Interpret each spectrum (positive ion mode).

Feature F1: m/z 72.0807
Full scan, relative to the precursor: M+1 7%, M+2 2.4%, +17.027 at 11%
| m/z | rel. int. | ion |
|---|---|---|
| 40.7551 | 70 |  |
| 44.0495 | 181 | C2H6N+ (loss of C2H4) |
| 51.1401 | 65 |  |
| 55.0543 | 375 | C4H7+ (loss of NH3) |
| 57.5077 | 58 |  |
| 72.0808 | 999 | precursor |
Assignment: Likely formula C4H9N ([M+H]+, ion C4H10N+). (p = 0.88). It comes off at 10.8 min. CE 50.
Possible structures (probability): Pyrrolidine, C1CCNC1 as [M+H]+: 0.22; 1-aminobutan-2-ol, CCC(O)CN as [M+H-H2O]+: 0.03; other: 0.75

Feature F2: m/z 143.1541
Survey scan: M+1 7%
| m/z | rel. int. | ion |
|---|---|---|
| 46.6707 | 280 |  |
| 72.0810 | 569 | C4H10N+ (loss of C4H9N) |
| 79.0995 | 216 |  |
| 100.1118 | 999 | C6H14N+ (loss of C2H5N) |
Assignment: Composition C8H19N2+; not identified further. (p = 0.99). It comes off at 10.8 min. CE 50.

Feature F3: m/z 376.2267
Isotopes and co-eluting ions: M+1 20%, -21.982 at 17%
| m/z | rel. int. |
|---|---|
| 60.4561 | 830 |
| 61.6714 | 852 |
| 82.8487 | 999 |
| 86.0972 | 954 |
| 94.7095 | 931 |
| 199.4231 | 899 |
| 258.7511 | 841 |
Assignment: Composition C16H31N4O6+; not identified further. The selected precursor is its M+1 isotope peak. It comes off at 10.8 min. CE 50.

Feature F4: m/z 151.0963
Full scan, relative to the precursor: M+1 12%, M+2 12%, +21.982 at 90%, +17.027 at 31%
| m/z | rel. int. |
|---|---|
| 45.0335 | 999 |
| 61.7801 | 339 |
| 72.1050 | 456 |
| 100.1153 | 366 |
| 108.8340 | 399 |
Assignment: Likely formula C6H14O4 ([M+H]+, ion C6H15O4+). Much of the strong signal is not assigned to this ion. It comes off at 10.8 min. CE 50.

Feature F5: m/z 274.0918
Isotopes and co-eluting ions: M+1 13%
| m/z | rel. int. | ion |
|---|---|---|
| 51.2338 | 190 |  |
| 52.4691 | 198 |  |
| 61.1694 | 189 |  |
| 121.0285 | 999 | C7H5O2+ |
Assignment: Composition C11H16NO7+; not identified further. This scan alone may not settle the call. (p = 0.97). It comes off at 10.8 min. CE 50.

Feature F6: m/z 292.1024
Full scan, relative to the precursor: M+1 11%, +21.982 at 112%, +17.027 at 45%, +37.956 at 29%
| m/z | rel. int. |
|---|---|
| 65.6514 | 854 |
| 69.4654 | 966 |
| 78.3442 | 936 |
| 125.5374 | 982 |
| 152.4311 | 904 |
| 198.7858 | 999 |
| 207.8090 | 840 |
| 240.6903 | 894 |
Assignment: Ion formula probably C11H18NO8+. This ion alone may not settle the call. Much of the strong signal is not assigned to this ion. It comes off at 10.8 min. CE 50.

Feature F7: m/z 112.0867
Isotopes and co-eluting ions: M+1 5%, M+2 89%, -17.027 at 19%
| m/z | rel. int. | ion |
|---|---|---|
| 71.0686 | 54 |  |
| 83.0605 | 143 | C4H7N2+ (loss of CH3N) |
| 95.0603 | 999 | C5H7N2+ (loss of NH3) |
| 112.0871 | 420 | precursor |
Assignment: Likely Histamine, NCCc1c[nH]cn1 (C5H9N3, [M+H]+). (p = 0.79). It comes off at 10.8 min. CE 50.
Possible structures for C5H9N3 [M+H]+ (probability): Histamine, NCCc1c[nH]cn1: 0.79; other: 0.21

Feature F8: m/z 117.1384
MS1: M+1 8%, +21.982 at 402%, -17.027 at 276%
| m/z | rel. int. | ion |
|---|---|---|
| 46.6570 | 358 |  |
| 58.0651 | 638 | C3H8N+ (loss of C3H9N) |
| 72.0808 | 645 | C4H10N+ (loss of C2H7N) |
| 77.4137 | 310 |  |
| 77.7413 | 323 |  |
| 93.1510 | 311 |  |
| 100.1122 | 999 | C6H14N+ (loss of NH3) |
| 110.4483 | 309 |  |
Assignment: Likely formula C6H16N2 ([M+H]+, ion C6H17N2+). Likely class: Organonitrogen compounds. (p = 0.98). It comes off at 10.8 min. CE 50.

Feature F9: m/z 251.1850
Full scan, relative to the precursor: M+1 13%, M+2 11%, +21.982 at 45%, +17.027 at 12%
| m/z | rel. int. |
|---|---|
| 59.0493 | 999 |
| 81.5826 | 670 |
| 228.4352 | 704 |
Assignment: Composition C12H27O5+; not identified further. This scan alone may not settle the call. Much of the strong signal is not assigned to this ion. It comes off at 10.8 min. CE 50.

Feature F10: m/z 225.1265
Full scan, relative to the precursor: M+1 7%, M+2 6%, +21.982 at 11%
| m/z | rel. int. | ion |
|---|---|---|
| 58.0651 | 999 | C3H8N+ |
| 81.7693 | 325 |  |
| 168.0693 | 499 | C5H14NO3S+ (loss of C3H7N) |
| 225.1275 | 567 | precursor |
Assignment: Composition C8H21N2O3S+; not identified further. (p = 0.99). It comes off at 10.8 min. CE 50.
Possible structures for C8H21N2O3S [M]+ (probability): 3-aminopropyl-dimethyl-(3-sulfopropyl)azanium, C[N+](C)(CCCN)CCCS(=O)(=O)O: 0.30; other: 0.70

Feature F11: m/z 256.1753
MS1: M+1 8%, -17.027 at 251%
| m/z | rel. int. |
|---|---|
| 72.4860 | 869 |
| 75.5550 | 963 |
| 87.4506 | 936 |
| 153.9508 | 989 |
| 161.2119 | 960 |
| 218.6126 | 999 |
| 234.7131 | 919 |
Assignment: Composition C10H26NO6+; not identified further. This ion alone may not settle the call. Much of the strong signal is not assigned to this ion. It comes off at 10.8 min. CE 50.

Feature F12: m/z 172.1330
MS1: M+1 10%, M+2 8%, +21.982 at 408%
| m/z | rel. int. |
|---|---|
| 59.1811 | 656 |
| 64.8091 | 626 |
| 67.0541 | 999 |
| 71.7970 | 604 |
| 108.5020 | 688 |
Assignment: Composition C9H18NO2+; not identified further. This scan alone may not settle the call. Much of the strong signal is not assigned to this ion. It comes off at 10.8 min. CE 50.

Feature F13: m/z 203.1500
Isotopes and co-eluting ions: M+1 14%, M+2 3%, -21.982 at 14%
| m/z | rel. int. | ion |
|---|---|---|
| 67.3794 | 523 |  |
| 67.7427 | 457 |  |
| 70.0652 | 999 | C4H8N+ |
| 112.1118 | 578 | C7H14N+ (loss of CH5N3O2) |
Assignment: Ion formula probably C8H19N4O2+. (p = 0.80). It comes off at 10.8 min. CE 50.
Possible structures for C8H18N4O2 [M+H]+ (probability): Arginine ethyl ester, CCOC(=O)C(N)CCCNC(=N)N: 0.11; other: 0.89

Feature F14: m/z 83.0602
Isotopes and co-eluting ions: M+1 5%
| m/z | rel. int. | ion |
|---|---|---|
| 42.0338 | 999 | C2H4N+ (loss of C2H3N) |
| 44.3374 | 29 |  |
| 46.6677 | 35 |  |
| 57.6844 | 31 |  |
| 83.0603 | 320 | precursor |
Assignment: Composition C4H7N2+; not identified further. This scan alone may not settle the call. (p = 0.98). It comes off at 10.8 min. CE 50.

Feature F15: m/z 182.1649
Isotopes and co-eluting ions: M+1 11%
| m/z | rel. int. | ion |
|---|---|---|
| 43.7617 | 271 |  |
| 69.6654 | 227 |  |
| 137.6268 | 266 |  |
| 139.1232 | 999 | C8H15N2+ (loss of C2H5N) |
Assignment: Likely formula C10H19N3 ([M+H]+, ion C10H20N3+). This scan alone may not settle the call. (p = 0.74). It comes off at 10.8 min. CE 50.

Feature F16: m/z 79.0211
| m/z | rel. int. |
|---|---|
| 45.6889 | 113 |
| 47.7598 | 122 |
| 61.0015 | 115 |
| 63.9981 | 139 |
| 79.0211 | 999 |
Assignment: Composition C2H7OS+; not identified further. This scan alone may not settle the call. It comes off at 10.8 min. CE 50.

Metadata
Sample origin: Homo sapiens (uninfected)
Acquired on: Thermo Orbitrap Exploris 240
Sample: health: uninfected; time: 8 h; material: red blood cells; treatment: vehicle (DMSO); chromatography: HILIC; Atlantis Premier BEH Z-HILIC (100 x 2.1mm, 1.7um)
Project: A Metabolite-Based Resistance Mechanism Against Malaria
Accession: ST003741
